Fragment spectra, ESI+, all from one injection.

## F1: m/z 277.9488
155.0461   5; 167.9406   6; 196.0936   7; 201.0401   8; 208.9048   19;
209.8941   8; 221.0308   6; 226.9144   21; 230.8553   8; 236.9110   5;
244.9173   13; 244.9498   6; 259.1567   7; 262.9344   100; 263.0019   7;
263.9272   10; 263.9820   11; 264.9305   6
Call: Tentative formulas, best first: C8H9BrNO3S+, score 0.20. Retention 127 s.

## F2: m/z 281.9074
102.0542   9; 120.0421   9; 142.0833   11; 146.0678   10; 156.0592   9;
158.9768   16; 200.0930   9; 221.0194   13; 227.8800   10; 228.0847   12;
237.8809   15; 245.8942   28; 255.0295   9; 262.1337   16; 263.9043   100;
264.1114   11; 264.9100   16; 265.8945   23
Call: Unknown. Retention 69 s.

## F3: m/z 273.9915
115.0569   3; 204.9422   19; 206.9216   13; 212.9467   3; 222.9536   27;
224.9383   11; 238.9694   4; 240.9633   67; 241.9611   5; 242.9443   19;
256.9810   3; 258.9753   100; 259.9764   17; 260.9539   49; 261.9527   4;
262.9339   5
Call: Reads as inorganic or metal-containing ion. Retention 471 s.

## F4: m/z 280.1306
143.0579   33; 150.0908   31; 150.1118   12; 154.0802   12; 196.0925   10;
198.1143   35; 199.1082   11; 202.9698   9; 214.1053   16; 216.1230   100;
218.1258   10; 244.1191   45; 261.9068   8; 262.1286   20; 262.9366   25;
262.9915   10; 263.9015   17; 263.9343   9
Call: Tentative formulas, best first: C11H23NO5P+, score 0.32. Fragments with one fitting formula: 150.1118 C6H16NO3+. Retention 83 s.

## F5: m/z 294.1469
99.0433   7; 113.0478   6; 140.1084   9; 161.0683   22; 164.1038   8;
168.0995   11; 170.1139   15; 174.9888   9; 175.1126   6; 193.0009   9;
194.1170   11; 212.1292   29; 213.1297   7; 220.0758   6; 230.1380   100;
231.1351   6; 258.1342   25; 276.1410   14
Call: Tentative formulas, best first: C12H25NO5P+, score 0.26. Retention 194 s.

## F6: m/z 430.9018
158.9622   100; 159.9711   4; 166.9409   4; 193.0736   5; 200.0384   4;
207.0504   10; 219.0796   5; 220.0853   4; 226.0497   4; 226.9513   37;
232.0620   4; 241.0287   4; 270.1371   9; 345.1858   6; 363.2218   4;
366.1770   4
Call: Reads as inorganic or metal-containing ion. Retention 54 s.

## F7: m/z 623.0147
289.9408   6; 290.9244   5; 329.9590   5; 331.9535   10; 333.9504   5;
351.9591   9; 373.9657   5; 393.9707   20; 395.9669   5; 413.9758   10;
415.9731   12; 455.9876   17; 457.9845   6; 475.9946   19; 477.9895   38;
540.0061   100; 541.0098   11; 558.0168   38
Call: Reads as inorganic or metal-containing ion. Retention 161 s.

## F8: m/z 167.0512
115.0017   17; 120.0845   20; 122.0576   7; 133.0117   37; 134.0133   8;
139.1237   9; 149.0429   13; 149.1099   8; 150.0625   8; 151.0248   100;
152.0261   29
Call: Unassigned. Retention 471 s.

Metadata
Species named by the depositors: Colostethus panamansis
Instrument: maXis
Study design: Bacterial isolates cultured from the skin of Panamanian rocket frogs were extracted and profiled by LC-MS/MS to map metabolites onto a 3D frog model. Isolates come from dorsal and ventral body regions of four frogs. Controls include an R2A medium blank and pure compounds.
Setting: ventral skin
Medium: R2A broth
Extract: ethyl acetate
Title: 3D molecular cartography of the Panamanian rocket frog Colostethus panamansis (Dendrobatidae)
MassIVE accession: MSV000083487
